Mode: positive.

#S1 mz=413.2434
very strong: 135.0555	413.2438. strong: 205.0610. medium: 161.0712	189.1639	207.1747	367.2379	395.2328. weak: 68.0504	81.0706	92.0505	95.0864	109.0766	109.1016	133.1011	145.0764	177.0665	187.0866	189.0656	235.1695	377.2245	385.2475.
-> Precursor loses H2O to 395.2328, CH2O2 to 367.2379. Small ions: 109.1016 C8H13+, 95.0864 C7H11+, 92.0505 C6H6N+, 68.0504 C4H6N+. Formula: undetermined. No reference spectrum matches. Observed at 4427 s.

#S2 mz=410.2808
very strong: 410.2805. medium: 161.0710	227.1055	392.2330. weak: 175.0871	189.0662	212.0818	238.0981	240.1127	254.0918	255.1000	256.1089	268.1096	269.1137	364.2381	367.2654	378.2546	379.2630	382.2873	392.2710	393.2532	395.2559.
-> Precursor loses H2O to 392.2710, CH4O to 378.2546, C2H6O to 364.2381. Formula: undetermined. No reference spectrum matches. Observed at 4425 s.

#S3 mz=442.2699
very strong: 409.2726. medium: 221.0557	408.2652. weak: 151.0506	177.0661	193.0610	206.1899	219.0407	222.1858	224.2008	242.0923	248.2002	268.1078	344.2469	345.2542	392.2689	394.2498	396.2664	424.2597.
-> Ranked ion formulas (unconfirmed): C23H37N3NaO4+ 0.10. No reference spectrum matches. Observed at 4427 s.

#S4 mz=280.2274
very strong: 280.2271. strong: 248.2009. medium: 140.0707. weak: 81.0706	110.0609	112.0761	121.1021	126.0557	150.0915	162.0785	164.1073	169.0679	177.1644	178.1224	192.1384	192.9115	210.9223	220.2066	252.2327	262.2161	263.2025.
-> Precursor loses CH4O to 248.2009. Small ions: 126.0557 C6H8NO2+, 110.0609 C6H8NO+. Formula: undetermined. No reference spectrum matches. Observed at 4426 s.

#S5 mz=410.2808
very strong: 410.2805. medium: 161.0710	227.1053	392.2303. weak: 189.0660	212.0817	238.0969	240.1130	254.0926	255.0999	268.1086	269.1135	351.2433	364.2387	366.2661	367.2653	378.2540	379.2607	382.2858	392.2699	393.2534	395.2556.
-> Precursor loses H2O to 392.2699, CH4O to 378.2540, C2H6O to 364.2387. Formula: undetermined. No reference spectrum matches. Observed at 4437 s.

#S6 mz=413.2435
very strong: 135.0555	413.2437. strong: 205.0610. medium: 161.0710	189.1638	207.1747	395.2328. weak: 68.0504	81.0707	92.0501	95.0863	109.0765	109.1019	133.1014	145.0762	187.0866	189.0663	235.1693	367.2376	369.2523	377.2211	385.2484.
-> Precursor loses H2O to 395.2328. Small ions: 109.0765 C6H9N2+, 95.0863 C7H11+, 81.0707 C6H9+, 68.0504 C4H6N+. Formula: undetermined. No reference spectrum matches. Observed at 4421 s.

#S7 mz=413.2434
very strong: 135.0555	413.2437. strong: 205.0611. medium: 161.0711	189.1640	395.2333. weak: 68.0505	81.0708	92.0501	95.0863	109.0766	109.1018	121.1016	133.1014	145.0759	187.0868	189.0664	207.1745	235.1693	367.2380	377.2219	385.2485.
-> Precursor loses H2O to 395.2333. Small ions: 109.1018 C8H13+, 109.0766 C6H9N2+, 95.0863 C7H11+, 92.0501 C6H6N+, 81.0708 C6H9+. Formula: undetermined. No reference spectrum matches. Observed at 4424 s.

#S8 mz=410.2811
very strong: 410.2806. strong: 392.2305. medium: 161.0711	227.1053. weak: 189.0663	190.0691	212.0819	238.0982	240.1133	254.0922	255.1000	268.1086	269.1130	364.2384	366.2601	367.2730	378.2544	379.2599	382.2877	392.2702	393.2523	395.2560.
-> Precursor loses H2O to 392.2702, CH4O to 378.2544, C2H6O to 364.2384. Formula: undetermined. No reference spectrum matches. Observed at 4428 s.

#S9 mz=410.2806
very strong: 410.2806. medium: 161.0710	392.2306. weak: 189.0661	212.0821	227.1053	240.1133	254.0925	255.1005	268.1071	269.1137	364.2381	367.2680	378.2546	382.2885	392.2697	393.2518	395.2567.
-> Precursor loses H2O to 392.2697, CH4O to 378.2546, C2H6O to 364.2381. Formula: undetermined. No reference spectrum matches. Observed at 4423 s.

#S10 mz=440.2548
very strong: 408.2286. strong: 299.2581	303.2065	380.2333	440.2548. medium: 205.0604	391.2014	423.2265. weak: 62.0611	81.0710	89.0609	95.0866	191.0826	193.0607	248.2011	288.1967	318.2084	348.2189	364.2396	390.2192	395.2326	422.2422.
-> Precursor loses CH4O to 408.2286, C2H4O2 to 380.2333. Small ions: 95.0866 C7H11+. Formula: undetermined. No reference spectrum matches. Observed at 4419 s.

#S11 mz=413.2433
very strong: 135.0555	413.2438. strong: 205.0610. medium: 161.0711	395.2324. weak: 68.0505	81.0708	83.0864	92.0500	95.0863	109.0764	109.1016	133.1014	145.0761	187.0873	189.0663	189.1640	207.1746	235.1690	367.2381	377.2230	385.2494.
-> Precursor loses H2O to 395.2324. Small ions: 109.1016 C8H13+, 109.0764 C6H9N2+, 95.0863 C7H11+. Formula: undetermined. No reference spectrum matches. Observed at 4425 s.

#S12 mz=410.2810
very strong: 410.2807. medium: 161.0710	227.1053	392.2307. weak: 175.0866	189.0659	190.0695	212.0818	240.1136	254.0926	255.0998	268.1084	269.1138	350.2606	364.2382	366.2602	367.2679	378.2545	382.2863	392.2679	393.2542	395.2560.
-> Precursor loses NH3 to 393.2542, CH4O to 378.2545. Formula: undetermined. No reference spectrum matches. Observed at 4427 s.

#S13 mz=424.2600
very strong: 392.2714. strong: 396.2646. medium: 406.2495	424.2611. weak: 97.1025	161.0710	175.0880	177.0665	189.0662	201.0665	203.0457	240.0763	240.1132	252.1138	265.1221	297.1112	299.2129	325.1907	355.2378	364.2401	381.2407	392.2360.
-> Precursor loses H2O to 406.2495, CO to 396.2646. Formula: undetermined. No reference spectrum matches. Observed at 4432 s.

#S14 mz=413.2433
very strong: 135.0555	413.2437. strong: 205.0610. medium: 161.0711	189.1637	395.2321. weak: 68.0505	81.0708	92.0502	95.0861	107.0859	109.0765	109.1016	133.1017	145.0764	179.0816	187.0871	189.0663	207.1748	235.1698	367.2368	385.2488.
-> Precursor loses H2O to 395.2321. Small ions: 109.1016 C8H13+, 109.0765 C6H9N2+, 95.0861 C7H11+, 81.0708 C6H9+. Formula: undetermined. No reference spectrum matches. Observed at 4428 s.

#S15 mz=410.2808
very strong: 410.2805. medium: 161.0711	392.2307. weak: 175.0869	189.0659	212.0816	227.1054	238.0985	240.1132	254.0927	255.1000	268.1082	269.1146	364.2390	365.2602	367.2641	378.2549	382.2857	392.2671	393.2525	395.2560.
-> Precursor loses CH4O to 378.2549, C2H6O to 364.2390. Formula: undetermined. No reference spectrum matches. Observed at 4424 s.

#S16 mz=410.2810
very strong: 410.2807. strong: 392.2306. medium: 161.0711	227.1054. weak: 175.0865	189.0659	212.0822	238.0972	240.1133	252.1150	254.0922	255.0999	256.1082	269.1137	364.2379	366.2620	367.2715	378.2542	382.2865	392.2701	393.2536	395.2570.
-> Precursor loses H2O to 392.2701, CH4O to 378.2542. Formula: undetermined. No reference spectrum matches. Observed at 4426 s.

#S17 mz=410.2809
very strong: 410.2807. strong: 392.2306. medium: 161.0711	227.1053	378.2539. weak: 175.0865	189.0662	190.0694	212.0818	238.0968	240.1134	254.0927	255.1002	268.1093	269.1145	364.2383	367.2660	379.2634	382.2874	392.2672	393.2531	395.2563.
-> Precursor loses CH4O to 378.2539, C2H6O to 364.2383. Formula: undetermined. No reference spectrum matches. Observed at 4432 s.

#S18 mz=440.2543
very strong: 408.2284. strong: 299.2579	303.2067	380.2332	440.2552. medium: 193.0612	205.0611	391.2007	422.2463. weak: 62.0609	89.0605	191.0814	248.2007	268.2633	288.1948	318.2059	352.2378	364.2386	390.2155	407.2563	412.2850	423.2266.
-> Precursor loses CH4O to 408.2284, C2H4O2 to 380.2332. Small ions: 89.0605 C4H9O2+, 62.0609 C2H8NO+. Ranked ion formulas (unconfirmed): C23H35N3NaO4+ 0.24. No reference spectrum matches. Observed at 4420 s.

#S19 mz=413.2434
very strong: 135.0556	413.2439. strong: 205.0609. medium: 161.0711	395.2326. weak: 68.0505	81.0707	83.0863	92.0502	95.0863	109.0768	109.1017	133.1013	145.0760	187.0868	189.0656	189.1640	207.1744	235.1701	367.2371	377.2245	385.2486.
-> Precursor loses H2O to 395.2326. Small ions: 109.1017 C8H13+, 109.0768 C6H9N2+, 95.0863 C7H11+, 92.0502 C6H6N+, 81.0707 C6H9+. Formula: undetermined. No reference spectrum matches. Observed at 4423 s.

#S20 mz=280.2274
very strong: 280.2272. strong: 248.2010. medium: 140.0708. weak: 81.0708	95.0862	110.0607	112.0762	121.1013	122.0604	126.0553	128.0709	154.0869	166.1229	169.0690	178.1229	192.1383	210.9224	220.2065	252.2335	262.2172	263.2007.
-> Precursor loses CH4O to 248.2010. Small ions: 126.0553 C6H8NO2+. Formula: undetermined. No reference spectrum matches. Observed at 4425 s.

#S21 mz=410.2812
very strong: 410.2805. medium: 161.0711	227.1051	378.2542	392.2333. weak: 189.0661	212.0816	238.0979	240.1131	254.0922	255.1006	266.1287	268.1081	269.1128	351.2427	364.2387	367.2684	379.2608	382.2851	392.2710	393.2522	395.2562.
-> Precursor loses H2O to 392.2710, CH4O to 378.2542, C2H6O to 364.2387. Formula: undetermined. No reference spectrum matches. Observed at 4436 s.

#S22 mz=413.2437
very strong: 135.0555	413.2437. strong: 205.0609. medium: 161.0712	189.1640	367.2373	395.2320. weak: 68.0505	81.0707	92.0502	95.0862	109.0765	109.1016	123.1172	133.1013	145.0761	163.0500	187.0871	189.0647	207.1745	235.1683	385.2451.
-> Precursor loses CH2O2 to 367.2373. Small ions: 109.1016 C8H13+, 109.0765 C6H9N2+, 95.0862 C7H11+, 92.0502 C6H6N+. Formula: undetermined. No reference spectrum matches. Observed at 4429 s.

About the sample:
Species: Streptomyces coelicolor
Instrument: Diones UltiMate 3000
Preparation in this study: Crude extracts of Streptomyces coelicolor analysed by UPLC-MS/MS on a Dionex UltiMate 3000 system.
Study: Streptomyces data August 2019
Accession: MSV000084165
